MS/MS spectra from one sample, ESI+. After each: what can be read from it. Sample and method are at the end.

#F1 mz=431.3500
strong (>30%): 167.070 [C9H11O3+]
medium (5-30%): 57.070 [C4H9+] 71.086 [C5H11+] 85.101 [C6H13+] 90.977 95.086 [C7H11+] 97.102 [C7H13+] 151.077 158.965 165.056 [C9H9O3+] 168.076 193.089 203.108 [C13H15O2+] 207.104
weak (<5%): 83.086 [C6H11+] 119.087 [C9H11+] 161.063 191.108 [C12H15O2+] 341.286 [C24H37O+ (C4H10O2 lost)] 374.126
Result: Best ion formula, uncertain: C28H47O3+. tR 432 s.
Structure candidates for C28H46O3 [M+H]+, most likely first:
CC(=CCC1=C(O)C(C)=C(C)C(=O)C1=O)CCCC(C)CCCC(C)CCCC(C)C (28%)
CC1=C(C)C2=C(CCC(C)(CCCC(C)CCCC(C)CCCC(C)C)O2)C(=O)C1=O (16%)
COC1=C(CC=C(C)CCCC(C)CCCC(C)CCCC(C)C)C(=O)C(C)=CC1=O (4%)
none of these (52%)

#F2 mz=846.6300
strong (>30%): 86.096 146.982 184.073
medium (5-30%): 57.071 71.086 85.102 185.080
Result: By mass alone: 86.096 C5H12N+, 85.102 C6H13+, 71.086 C5H11+, 57.071 C4H9+. tR 432 s.

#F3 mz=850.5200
strong (>30%): 184.073
medium (5-30%): 86.096 [C5H12N+] 146.982 [C2H5NaO4P+] 185.077
Result: Best ion formula, uncertain: C44H78NNaO11P+. tR 436 s.

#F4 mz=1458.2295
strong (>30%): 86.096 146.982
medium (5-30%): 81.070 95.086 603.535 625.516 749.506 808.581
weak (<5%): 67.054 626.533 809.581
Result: By mass alone: 95.086 C7H11+, 86.096 C5H12N+. tR 436 s.

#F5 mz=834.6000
strong (>30%): 86.096 [C5H12N+] 146.982 [C2H5NaO4P+]
medium (5-30%): 81.070 [C6H9+] 95.085 [C7H11+] 184.073 651.528 652.595
weak (<5%): 57.070 [C4H9+] 67.054 [C5H7+] 71.086 [C5H11+] 93.070 [C7H9+] 776.582
Result: Likely formula C46H86NO8P ([M+Na]+, ion C46H86NNaO8P+). Class: Glycerophospholipids. tR 438 s.

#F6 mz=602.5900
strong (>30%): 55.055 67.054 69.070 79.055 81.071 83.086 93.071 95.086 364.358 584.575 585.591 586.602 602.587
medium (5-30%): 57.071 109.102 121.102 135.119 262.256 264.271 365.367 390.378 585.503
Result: By mass alone: 121.102 C9H13+, 109.102 C8H13+, 93.071 C7H9+, 83.086 C6H11+, 81.071 C6H9+, 79.055 C6H7+, 69.070 C5H9+, 67.054 C5H7+, 57.071 C4H9+, 55.055 C4H7+. Ranked ion formulas (unconfirmed): C40H76NO2+ (score 0.32, explains 74%). tR 439 s.

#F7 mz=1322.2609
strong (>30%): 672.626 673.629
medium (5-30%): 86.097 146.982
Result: Best ion formula, uncertain: C84H166N2NaO6+. Some main peaks are unassigned, so the spectrum may be mixed. tR 441 s.

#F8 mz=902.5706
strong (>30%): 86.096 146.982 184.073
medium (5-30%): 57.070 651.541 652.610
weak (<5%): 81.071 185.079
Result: By mass alone: 86.096 C5H12N+, 57.070 C4H9+. tR 451 s.

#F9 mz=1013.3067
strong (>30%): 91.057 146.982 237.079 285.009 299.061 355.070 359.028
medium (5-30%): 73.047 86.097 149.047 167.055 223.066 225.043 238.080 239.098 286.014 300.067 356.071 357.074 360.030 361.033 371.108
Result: Likely siloxane background ion. tR 453 s.

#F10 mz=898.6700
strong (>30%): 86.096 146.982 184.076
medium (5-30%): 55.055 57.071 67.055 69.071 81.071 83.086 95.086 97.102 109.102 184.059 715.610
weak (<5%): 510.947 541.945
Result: By mass alone: 109.102 C8H13+, 97.102 C7H13+, 95.086 C7H11+, 86.096 C5H12N+, 83.086 C6H11+, 81.071 C6H9+, 69.071 C5H9+, 67.055 C5H7+, 57.071 C4H9+, 55.055 C4H7+. tR 454 s.

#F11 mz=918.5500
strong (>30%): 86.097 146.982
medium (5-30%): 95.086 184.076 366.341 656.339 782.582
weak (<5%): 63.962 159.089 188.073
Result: By mass alone: 95.086 C7H11+, 86.097 C5H12N+. tR 454 s.

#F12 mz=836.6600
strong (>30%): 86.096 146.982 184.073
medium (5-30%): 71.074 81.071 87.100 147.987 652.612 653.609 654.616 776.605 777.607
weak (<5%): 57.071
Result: By mass alone: 86.096 C5H12N+, 81.071 C6H9+. tR 455 s.

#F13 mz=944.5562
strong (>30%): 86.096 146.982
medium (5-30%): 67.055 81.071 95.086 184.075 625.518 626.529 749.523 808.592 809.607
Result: By mass alone: 95.086 C7H11+, 86.096 C5H12N+, 81.071 C6H9+, 67.055 C5H7+. tR 456 s.

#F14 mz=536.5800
strong (>30%): 281.294 282.278 [C18H36NO+] 536.577 [C36H74NO+ precursor]
medium (5-30%): 282.249 283.281 284.294 [C18H38NO+] 299.305
weak (<5%): 57.071 [C4H9+]
Result: Likely formula C36H73NO ([M+H]+, ion C36H74NO+). Class: Fatty Acyls. This scan alone may not settle the call. tR 456 s.
Structure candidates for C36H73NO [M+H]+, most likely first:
N-octadecyloctadecanamide, CCCCCCCCCCCCCCCCCCNC(=O)CCCCCCCCCCCCCCCCC (27%)
CCCCCCCCCCCCCCCCCCNC(=O)CCCCCCCCCCCCCCC(C)C (in silico) (4%)
16-methyl-N-(16-methylheptadecyl)heptadecanamide, CC(C)CCCCCCCCCCCCCCCNC(=O)CCCCCCCCCCCCCCC(C)C (4%)
none of these (65%)

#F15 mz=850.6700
strong (>30%): 184.073 [C5H15NO4P+]
medium (5-30%): 86.096 [C5H12N+] 125.000 [C2H6O4P+] 146.982 185.077
Result: Probably PC O-42:5, C50H92NO7P, as [M+H]+. tR 457 s.

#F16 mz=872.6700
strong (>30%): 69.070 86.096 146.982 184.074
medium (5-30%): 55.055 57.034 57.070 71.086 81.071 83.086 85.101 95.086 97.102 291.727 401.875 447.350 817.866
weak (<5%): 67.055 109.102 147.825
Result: By mass alone: 97.102 C7H13+, 95.086 C7H11+, 86.096 C5H12N+, 85.101 C6H13+, 83.086 C6H11+, 81.071 C6H9+, 71.086 C5H11+, 69.070 C5H9+, 57.070 C4H9+, 57.034 C3H5O+, 55.055 C4H7+. tR 458 s.

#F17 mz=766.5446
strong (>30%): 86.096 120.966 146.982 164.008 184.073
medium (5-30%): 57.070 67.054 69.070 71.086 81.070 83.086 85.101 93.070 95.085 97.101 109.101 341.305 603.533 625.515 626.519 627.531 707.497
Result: Best ion formula, uncertain: C43H77NO8P+. This scan alone may not settle the call. tR 460 s.

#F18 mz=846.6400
strong (>30%): 86.096 [C5H12N+] 146.982 [C2H5NaO4P+] 184.073
medium (5-30%): 57.070 [C4H9+] 71.086 [C5H11+] 85.101 [C6H13+] 185.077
Result: Best ion formula, uncertain: C48H90NNaO7P+. Class: Glycerophospholipids. This ion alone may not settle the call. tR 461 s.

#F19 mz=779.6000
strong (>30%): 86.096 [C5H12N+] 146.982 [C2H5NaO4P+]
medium (5-30%): 57.070 [C4H9+] 67.054 [C5H7+] 69.070 [C5H9+] 71.073 71.086 [C5H11+] 79.054 [C6H7+] 81.070 [C6H9+] 83.086 [C6H11+] 93.070 [C7H9+] 95.085 [C7H11+] 109.101 [C8H13+] 184.073 387.290 596.537 597.461 597.545 598.559 720.529 [C40H76NNaO6P+ (C3H9N lost)] 721.509 722.555
Result: Likely formula C43H85N2O6P ([M+Na]+, ion C43H85N2NaO6P+). Class: Sphingolipids. tR 461 s.

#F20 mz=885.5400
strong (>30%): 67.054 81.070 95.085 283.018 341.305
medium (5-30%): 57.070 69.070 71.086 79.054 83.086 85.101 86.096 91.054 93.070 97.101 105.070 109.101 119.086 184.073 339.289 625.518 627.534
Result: By mass alone: 119.086 C9H11+, 109.101 C8H13+, 97.101 C7H13+, 86.096 C5H12N+, 85.101 C6H13+, 83.086 C6H11+, 81.070 C6H9+, 79.054 C6H7+, 71.086 C5H11+, 69.070 C5H9+, 67.054 C5H7+, 57.070 C4H9+. tR 462 s.

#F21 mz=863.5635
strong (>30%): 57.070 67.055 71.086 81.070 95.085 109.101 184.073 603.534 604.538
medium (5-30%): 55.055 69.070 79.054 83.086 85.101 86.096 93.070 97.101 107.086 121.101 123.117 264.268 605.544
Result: By mass alone: 123.117 C9H15+, 121.101 C9H13+, 97.101 C7H13+, 86.096 C5H12N+, 85.101 C6H13+, 83.086 C6H11+, 81.070 C6H9+, 71.086 C5H11+, 69.070 C5H9+, 67.055 C5H7+, 57.070 C4H9+, 55.055 C4H7+. tR 464 s.

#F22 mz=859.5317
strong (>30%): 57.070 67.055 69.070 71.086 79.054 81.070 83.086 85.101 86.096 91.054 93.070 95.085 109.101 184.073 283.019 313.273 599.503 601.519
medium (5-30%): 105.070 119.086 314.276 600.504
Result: By mass alone: 119.086 C9H11+, 105.070 C8H9+, 86.096 C5H12N+, 85.101 C6H13+, 83.086 C6H11+, 81.070 C6H9+, 79.054 C6H7+, 71.086 C5H11+, 69.070 C5H9+, 67.055 C5H7+, 57.070 C4H9+. tR 464 s.

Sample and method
Acquired on: Q Exactive
Preparation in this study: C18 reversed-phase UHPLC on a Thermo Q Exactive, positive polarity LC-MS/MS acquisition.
Method: C18 RP-UHPLC, positive mode, Q Exactive
Run type: standard
Project: ONR HumanStudy
Repository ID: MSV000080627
